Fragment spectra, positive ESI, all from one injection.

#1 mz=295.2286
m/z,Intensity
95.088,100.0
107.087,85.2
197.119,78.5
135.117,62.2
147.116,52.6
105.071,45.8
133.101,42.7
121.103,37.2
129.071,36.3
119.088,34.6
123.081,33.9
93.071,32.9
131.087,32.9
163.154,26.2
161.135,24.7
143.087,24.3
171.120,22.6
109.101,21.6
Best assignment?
Composition C18H31O3+; not identified further. This scan alone may not settle the call. Confidence 0.95. It comes off at 5.4 min.
Peak formulas, by exact mass: 197.119 = C11H17O3+ loss of C7H14 | 147.116 = C11H15+ | 135.117 = C10H15+ | 133.101 = C10H13+ | 129.071 = C10H9+ | 123.081 = C8H11O+ | 121.103 = C9H13+ | 109.101 = C8H13+ | 107.087 = C8H11+ | 105.071 = C8H9+ | 93.071 = C7H9+

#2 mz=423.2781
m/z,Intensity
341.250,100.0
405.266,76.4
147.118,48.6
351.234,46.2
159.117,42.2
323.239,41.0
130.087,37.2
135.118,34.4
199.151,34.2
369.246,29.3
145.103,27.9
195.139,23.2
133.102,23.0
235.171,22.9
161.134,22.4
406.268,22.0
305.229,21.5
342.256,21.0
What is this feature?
Neutral losses: H2O to 405.266, 3 H2O to 369.246. No confident formula. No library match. It comes off at 5.1 min.

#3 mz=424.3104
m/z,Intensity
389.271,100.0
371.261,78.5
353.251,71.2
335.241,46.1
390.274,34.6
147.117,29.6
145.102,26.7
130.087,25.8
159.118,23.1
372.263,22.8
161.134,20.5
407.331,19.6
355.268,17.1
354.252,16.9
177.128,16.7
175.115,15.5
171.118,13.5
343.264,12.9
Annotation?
Neutral losses: H2O + NH3 to 389.271. No confident formula. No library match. It comes off at 5.2 min.

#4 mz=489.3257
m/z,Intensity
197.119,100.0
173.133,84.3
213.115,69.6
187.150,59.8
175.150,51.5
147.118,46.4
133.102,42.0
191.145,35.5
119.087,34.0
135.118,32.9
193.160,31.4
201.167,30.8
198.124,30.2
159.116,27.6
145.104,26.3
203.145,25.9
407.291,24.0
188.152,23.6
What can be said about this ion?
Low-mass fragments fit 135.118 C10H15+. No confident formula. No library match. It comes off at 5.0 min.

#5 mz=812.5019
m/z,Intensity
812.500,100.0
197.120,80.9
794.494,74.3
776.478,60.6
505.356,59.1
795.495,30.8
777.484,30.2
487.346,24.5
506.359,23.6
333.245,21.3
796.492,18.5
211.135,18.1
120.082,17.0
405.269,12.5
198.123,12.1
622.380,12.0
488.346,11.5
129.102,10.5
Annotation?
Neutral losses: H2O to 794.494, 2 H2O to 776.478. No confident formula. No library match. It comes off at 5.3 min.

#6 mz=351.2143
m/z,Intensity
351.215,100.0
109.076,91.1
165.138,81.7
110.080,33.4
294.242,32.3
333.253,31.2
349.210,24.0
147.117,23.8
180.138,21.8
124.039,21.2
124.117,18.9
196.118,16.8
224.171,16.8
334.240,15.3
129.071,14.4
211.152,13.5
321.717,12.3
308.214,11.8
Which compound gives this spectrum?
Low-mass fragments fit 109.076 C6H9N2+. No confident formula. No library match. It comes off at 4.5 min.

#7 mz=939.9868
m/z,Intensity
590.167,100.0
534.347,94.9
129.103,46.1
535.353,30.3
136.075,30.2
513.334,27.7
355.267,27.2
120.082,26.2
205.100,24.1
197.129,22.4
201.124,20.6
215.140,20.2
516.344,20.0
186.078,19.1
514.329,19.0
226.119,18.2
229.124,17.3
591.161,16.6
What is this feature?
Low-mass fragments fit 129.103 C6H13N2O+. No confident formula. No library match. It comes off at 5.2 min.

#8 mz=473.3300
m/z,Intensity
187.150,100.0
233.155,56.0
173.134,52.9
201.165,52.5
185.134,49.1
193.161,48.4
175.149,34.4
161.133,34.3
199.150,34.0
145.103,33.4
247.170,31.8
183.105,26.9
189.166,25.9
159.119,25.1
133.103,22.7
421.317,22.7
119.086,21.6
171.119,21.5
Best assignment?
Best ion formula, uncertain: C28H45N2O4+. Another ion of the same compound would help confirm this. Confidence 0.74. It comes off at 5.3 min.
Peak formulas, by exact mass: 247.170 = C16H23O2+ | 233.155 = C15H21O2+ | 201.165 = C15H21+ | 185.134 = C14H17+ | 175.149 = C13H19+ | 161.133 = C12H17+ | 145.103 = C11H13+ | 119.086 = C9H11+

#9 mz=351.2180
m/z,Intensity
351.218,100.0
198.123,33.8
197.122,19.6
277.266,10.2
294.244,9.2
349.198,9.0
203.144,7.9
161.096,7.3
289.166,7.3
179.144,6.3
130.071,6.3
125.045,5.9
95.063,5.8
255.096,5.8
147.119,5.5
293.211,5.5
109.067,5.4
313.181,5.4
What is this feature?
No confident formula. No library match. It comes off at 5.0 min.

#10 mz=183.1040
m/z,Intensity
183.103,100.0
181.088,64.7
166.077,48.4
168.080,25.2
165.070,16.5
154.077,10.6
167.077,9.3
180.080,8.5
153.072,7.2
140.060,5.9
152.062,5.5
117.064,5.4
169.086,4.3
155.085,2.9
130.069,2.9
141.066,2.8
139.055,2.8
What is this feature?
Neutral losses: NH3 to 166.077. Tentative formulas, best first: C8H12FN4+ (75% of fragment height). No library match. It comes off at 5.3 min.

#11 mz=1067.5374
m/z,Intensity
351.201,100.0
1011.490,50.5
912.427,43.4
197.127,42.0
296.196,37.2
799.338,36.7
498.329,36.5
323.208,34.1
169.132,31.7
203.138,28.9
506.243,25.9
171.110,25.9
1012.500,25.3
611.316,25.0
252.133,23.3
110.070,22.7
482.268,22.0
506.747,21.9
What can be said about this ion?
No confident formula. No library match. It comes off at 4.5 min.

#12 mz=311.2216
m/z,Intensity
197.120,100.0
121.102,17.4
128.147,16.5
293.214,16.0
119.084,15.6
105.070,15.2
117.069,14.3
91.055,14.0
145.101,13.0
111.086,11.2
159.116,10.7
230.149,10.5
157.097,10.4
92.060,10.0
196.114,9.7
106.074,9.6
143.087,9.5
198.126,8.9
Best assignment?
Neutral losses: H2O to 293.214. Low-mass fragments fit 121.102 C9H13+. No confident formula. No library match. It comes off at 4.4 min.

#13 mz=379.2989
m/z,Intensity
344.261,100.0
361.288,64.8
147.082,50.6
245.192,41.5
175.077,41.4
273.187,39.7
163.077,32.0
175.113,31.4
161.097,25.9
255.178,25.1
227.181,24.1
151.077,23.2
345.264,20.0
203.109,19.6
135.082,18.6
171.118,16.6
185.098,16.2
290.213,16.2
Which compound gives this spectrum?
Best ion formula, uncertain: C22H39N2O3+. It comes off at 4.8 min.

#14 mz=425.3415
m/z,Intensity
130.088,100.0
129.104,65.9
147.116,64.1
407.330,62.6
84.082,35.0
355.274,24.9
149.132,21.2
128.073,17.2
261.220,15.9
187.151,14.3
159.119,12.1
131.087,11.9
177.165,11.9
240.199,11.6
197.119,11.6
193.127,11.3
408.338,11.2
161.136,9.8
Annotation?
Neutral losses: H2O to 407.330. Low-mass fragments fit 149.132 C11H17+, 84.082 C5H10N+. No confident formula. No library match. It comes off at 5.0 min.

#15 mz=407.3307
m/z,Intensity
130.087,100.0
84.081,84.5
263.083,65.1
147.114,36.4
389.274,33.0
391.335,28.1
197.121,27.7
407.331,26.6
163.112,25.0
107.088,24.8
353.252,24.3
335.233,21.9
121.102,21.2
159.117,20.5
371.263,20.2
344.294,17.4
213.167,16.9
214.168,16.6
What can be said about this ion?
Low-mass fragments fit 121.102 C9H13+, 84.081 C5H10N+. No confident formula. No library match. It comes off at 5.1 min.

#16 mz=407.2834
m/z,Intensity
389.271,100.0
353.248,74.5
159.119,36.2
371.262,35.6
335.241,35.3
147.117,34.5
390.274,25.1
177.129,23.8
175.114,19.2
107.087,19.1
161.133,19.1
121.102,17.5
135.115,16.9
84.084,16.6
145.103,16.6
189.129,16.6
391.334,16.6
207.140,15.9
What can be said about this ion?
Neutral losses: H2O to 389.271, 2 H2O to 371.262. Low-mass fragments fit 121.102 C9H13+. No confident formula. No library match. It comes off at 5.2 min.

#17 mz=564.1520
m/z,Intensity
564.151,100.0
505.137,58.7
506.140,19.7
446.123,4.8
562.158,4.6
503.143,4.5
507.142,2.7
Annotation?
Tentative formulas, best first: C35H22N3O5+ (91% of fragment height). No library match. It comes off at 4.9 min.

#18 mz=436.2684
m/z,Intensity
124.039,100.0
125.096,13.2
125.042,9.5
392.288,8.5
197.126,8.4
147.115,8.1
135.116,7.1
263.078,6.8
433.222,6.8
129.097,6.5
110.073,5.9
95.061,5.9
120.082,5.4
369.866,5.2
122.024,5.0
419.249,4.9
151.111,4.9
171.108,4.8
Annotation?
Low-mass fragments fit 95.061 C5H7N2+. Tentative formulas, best first: C23H39N3O3P+ (71% of fragment height). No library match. It comes off at 4.3 min.

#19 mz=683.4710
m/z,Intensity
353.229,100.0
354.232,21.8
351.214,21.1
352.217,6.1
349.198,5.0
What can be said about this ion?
Best ion formula, uncertain: C36H68NaO10+. Confidence 0.52. It comes off at 4.7 min.

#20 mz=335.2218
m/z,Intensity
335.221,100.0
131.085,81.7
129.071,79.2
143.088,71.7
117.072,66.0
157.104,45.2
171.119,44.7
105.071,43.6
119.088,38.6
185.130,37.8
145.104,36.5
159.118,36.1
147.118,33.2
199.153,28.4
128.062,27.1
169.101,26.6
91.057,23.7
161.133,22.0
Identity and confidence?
Composition C20H31O4+; not identified further. Some main peaks are unassigned, so the spectrum may be mixed. It comes off at 5.4 min.

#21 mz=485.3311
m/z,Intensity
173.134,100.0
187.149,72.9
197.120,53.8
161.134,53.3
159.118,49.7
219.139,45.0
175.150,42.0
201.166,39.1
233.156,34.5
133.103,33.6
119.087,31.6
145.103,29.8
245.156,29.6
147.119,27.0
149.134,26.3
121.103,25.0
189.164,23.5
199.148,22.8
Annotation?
Low-mass fragments fit 149.134 C11H17+, 121.103 C9H13+. No confident formula. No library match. It comes off at 5.0 min.

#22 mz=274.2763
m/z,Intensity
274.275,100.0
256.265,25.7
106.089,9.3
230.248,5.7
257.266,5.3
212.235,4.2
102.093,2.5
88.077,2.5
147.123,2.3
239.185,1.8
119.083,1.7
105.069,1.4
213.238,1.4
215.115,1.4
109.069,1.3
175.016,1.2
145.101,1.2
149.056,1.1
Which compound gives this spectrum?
Neutral losses: H2O to 256.265. Low-mass fragments fit 102.093 C5H12NO+, 88.077 C4H10NO+. No confident formula. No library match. It comes off at 5.2 min.

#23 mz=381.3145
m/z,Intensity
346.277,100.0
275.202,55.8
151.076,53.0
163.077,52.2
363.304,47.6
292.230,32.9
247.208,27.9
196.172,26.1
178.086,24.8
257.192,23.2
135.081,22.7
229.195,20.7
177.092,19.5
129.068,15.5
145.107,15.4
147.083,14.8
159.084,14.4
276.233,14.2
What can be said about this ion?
Best ion formula, uncertain: C22H41N2O3+. Confidence 0.75. It comes off at 5.1 min.
Peak formulas, by exact mass: 346.277 = C22H36NO2+ loss of H2O + NH3 | 276.233 = C18H30NO+ | 178.086 = C10H12NO2+ | 177.092 = C11H13O2+ | 163.077 = C10H11O2+ | 151.076 = C9H11O2+ | 135.081 = C9H11O+ | 129.068 = C10H9+

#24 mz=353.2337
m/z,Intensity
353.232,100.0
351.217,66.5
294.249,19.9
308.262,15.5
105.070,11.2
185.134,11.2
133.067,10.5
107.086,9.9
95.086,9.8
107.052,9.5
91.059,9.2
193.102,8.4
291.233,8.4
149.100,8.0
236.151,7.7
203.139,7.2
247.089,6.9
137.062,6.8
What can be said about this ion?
Best ion formula, uncertain: C20H33O5+. This scan alone may not settle the call. It comes off at 4.9 min.

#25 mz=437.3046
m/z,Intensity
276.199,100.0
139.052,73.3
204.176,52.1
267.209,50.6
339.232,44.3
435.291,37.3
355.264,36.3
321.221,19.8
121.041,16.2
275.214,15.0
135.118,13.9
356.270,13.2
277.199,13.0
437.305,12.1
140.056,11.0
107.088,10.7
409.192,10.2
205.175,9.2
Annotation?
No confident formula. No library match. It comes off at 5.2 min.

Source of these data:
Organism or sample type: Mus musculus
Acquired on: impact
Sample metadata: extract: methanol-water (1:1); material: caecum tissue; health: healthy; method: C18 RP-UHPLC, Bruker Maxis Impact, positive ESI
Data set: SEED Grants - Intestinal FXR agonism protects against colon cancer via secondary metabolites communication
